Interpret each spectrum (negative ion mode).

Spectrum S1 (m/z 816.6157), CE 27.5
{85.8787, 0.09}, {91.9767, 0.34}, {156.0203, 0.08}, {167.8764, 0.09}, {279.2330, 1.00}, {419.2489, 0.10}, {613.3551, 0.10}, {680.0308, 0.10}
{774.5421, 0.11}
Tentatively the lipid PC O-36:2 (C44H86NO7P, [M+HCOO]-). Retention time: 790 s.
Fragment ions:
- 279.2330 C18H31O2-

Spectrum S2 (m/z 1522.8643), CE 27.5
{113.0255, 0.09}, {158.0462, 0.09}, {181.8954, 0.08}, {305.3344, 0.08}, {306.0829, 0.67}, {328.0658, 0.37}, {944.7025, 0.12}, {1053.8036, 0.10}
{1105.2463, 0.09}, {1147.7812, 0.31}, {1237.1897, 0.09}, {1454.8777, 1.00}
[M-H+HCOONa]- of C71H129N3O27; a weak lead is CCCCCCCCCCCCCC=CC(O)C(COC1OC(CO)C(OC2OC(CO)C(OC3OC(CO)C(O)C(O)C3NC(C)=O)C(OC3(C(=O)O)CC(O)C(NC(=O)CO)C(C(O)C(O)CO)O3)C2O)C(O)C1O)NC(=O)CCCCCCCCCCCCCCCCCCCCC or something close to it. Likely class: Sphingolipids. This ion alone may not settle the call. Retention time: 764 s.
Fragment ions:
- 113.0255 C5H5O3-
- 158.0462 C6H8NO4-

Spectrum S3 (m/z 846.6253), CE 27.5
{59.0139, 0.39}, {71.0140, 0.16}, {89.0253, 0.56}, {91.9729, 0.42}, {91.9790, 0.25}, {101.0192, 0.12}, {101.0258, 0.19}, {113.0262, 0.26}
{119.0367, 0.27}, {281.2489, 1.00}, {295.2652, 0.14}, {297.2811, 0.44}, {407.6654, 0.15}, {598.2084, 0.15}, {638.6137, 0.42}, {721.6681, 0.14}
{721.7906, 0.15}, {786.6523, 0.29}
Small ions: 101.0258 C4H5O3-, 89.0253 C3H5O3-, 71.0140 C3H3O2-, 59.0139 C2H3O2-. Possible markers: 89.0253 (lactate). The spectrum may be mixed. Retention time: 869 s.

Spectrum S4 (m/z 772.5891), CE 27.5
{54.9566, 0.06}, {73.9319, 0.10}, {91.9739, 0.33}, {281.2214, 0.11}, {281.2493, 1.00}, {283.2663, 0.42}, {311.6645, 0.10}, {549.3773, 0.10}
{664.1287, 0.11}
Likely the lipid PE 38:1 (C43H84NO8P, [M-H]-). A better scan would help confirm this. Retention time: 806 s.
Fragment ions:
- 281.2493 C18H33O2-
- 283.2663 C18H35O2-

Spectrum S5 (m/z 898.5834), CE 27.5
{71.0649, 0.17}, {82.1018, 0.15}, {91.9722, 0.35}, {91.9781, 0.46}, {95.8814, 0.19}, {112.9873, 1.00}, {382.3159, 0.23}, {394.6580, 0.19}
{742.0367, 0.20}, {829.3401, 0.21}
Ion formula probably C46H84F3NO10P-. This ion alone may not settle the call. Retention time: 734 s.

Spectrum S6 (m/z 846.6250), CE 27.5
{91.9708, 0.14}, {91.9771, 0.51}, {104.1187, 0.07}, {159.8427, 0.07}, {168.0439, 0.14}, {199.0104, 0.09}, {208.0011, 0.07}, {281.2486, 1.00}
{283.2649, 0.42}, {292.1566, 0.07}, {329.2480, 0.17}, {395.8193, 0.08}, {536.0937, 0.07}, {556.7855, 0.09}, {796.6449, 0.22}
Composition C46H89NO10P-; not identified further. Likely class: Glycerophospholipids. Retention time: 780 s.
Fragment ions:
- 168.0439 C4H11NO4P-
- 208.0011 C5H7NO6P-
- 281.2486 C18H33O2-
- 283.2649 C18H35O2-
- 292.1566 C16H22NO4-
- 329.2480 C22H33O2-

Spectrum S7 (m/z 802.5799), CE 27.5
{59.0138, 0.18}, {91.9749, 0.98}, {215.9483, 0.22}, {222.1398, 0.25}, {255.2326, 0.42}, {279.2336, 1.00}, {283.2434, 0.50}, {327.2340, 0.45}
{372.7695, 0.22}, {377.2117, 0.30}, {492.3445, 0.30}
C47H81NO7P-; most likely C47H82NO7P as [M-H]-. No structure assigned. Likely class: Glycerophospholipids. A better scan would help confirm this. Retention time: 869 s.
Fragment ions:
- 59.0138 C2H3O2-
- 255.2326 C16H31O2-
- 279.2336 C18H31O2-
- 283.2434 C21H31-
- 327.2340 C22H31O2-
- 492.3445 C25H51NO6P-

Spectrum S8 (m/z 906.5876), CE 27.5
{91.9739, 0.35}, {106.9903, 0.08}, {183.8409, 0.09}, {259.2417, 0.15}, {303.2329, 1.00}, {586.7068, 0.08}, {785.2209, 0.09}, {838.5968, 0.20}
Ion formula probably C50H85NO11P-. Retention time: 855 s.
Fragment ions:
- 106.9903 C2H4O3P-
- 303.2329 C20H31O2-

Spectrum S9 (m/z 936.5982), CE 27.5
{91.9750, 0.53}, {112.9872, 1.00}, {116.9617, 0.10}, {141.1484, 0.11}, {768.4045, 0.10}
Ion formula probably C49H88NNaO12P-. This ion alone may not settle the call. Retention time: 722 s.

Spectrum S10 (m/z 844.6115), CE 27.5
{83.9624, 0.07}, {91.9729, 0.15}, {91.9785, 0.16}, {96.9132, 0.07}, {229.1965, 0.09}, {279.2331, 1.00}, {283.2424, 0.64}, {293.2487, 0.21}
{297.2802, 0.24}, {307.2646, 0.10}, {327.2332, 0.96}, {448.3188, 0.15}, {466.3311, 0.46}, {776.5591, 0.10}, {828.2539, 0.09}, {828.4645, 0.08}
C46H87NO10P-; most likely C45H86NO8P as [M+HCOO]-. No structure assigned. Likely class: Glycerophospholipids. A better scan would help confirm this. The spectrum may be mixed. Retention time: 732 s.
Fragment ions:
- 229.1965 C17H25-
- 279.2331 C18H31O2-
- 283.2424 C21H31-
- 293.2487 C19H33O2-
- 297.2802 C19H37O2-
- 307.2646 C20H35O2-
- 448.3188 C23H47NO5P-
- 466.3311 C23H49NO6P-
- 776.5591 C45H79NO7P- loss of CH8O3

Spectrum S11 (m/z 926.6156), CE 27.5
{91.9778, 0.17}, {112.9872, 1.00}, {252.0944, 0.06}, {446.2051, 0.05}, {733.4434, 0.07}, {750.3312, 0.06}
Ion formula probably C48H90NNaO12P-. This ion alone may not settle the call. Retention time: 816 s.

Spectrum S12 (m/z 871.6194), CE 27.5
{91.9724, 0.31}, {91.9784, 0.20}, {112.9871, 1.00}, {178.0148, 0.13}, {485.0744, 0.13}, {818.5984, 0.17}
Ion formula probably C48H89NO10P-. The selected precursor is its M+1 isotope peak. Retention time: 762 s.

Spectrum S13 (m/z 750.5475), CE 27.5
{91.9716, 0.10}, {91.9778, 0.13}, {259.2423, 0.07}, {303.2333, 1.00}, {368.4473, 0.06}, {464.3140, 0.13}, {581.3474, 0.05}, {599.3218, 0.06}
C43H77NO7P-; most likely C43H78NO7P as [M-H]-. No structure assigned. Likely class: Glycerophospholipids. Retention time: 761 s.
Fragment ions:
- 259.2423 C19H31-
- 303.2333 C20H31O2-
- 464.3140 C23H47NO6P-

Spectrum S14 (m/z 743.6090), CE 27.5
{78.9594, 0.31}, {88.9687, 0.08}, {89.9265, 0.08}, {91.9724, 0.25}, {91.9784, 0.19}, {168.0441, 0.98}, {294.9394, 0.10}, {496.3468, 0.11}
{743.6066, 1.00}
Tentatively the lipid SM 37:1;O2 (C42H85N2O6P, [M-H]-). Retention time: 765 s.
Fragment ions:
- 78.9594 O3P-
- 168.0441 C4H11NO4P-
- 743.6066 precursor

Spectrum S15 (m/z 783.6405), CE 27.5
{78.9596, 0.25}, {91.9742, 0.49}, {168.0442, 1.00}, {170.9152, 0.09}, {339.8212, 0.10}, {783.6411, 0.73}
Ion formula probably C45H88N2O6P-. This ion alone may not settle the call. Retention time: 872 s.
Fragment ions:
- 78.9596 O3P-
- 168.0442 C4H11NO4P-
- 783.6411 precursor

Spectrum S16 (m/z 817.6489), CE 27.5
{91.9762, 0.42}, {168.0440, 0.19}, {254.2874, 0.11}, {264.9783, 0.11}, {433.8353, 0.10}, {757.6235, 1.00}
Likely the lipid SM 39:1;O2 (C44H89N2O6P, [M+HCOO]-). Retention time: 864 s.
Fragment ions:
- 168.0440 C4H11NO4P-
- 254.2874 C17H36N-
- 757.6235 C43H86N2O6P- loss of C2H4O2

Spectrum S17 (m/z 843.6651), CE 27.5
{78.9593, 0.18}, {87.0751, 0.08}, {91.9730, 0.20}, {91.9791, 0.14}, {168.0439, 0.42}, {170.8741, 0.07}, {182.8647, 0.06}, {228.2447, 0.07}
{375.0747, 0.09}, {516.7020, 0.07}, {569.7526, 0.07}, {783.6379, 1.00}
Likely the lipid SM 41:2;O2 (C46H91N2O6P, [M+HCOO]-). Retention time: 849 s.
Fragment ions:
- 78.9593 O3P-
- 168.0439 C4H11NO4P-
- 783.6379 C45H88N2O6P- loss of C2H4O2

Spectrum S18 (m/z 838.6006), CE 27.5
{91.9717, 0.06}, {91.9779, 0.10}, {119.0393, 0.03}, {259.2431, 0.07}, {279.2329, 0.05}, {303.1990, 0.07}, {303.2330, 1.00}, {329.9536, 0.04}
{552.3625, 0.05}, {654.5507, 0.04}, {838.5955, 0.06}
C47H85NO9P-; most likely C46H84NO7P as [M+HCOO]-. No structure assigned. Likely class: Glycerophospholipids. Retention time: 852 s.
Fragment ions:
- 259.2431 C19H31-
- 279.2329 C18H31O2-
- 303.1990 C19H27O3-
- 303.2330 C20H31O2-
- 838.5955 precursor

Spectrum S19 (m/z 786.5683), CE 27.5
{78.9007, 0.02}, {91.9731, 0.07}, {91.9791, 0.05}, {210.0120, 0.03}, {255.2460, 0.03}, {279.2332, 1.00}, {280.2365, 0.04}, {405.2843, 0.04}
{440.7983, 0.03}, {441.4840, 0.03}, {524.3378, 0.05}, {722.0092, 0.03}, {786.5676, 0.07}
C43H81NO9P-; most likely C43H82NO9P as [M-H]-. No structure assigned. Likely class: Glycerophospholipids. Retention time: 739 s.
Fragment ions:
- 279.2332 C18H31O2-
- 524.3378 C25H51NO8P-
- 786.5676 precursor

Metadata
Organism: Mus musculus
Instrument: Thermo Q Exactive Orbitrap
Treatment: dimethyl fumarate
Medium: control diet
Material: blood plasma
Run details: sample source: Plasma
Study: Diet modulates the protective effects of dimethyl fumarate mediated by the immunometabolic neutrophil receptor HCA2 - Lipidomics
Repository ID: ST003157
